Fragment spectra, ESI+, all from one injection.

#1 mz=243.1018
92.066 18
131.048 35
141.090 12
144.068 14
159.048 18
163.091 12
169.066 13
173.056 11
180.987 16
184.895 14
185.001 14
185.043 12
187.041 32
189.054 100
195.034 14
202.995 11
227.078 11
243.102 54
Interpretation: Ion C15H15O3+, likely [M+H]+ of C15H14O3; structure open. RT 11.6 min.

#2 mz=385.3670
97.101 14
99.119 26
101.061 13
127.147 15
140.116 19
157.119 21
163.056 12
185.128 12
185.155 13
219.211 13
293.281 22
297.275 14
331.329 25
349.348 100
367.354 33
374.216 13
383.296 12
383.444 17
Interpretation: Ion formula probably C24H49O3+. Much of the strong signal is not assigned to this ion. RT 11.0 min.

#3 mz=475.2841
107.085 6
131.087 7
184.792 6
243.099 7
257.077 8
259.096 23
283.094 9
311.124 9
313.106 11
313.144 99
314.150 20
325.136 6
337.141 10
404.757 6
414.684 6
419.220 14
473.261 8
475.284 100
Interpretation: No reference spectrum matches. No confident formula. Neutral losses: C4H8 to 419.220. Low-mass fragments fit 107.085 C8H11+. RT 11.3 min.

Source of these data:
Source: Citrus sinensis
Mass spectrometer: maXis 4G
Preparation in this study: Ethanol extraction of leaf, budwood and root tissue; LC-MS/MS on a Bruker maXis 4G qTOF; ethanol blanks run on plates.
Extract: ethanol
Disease rating: 4
Material: Roots
Genotype: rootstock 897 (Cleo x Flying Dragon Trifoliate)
Setting: orchard grove
Strain: Ruby Red scion
Health: Sick
Project: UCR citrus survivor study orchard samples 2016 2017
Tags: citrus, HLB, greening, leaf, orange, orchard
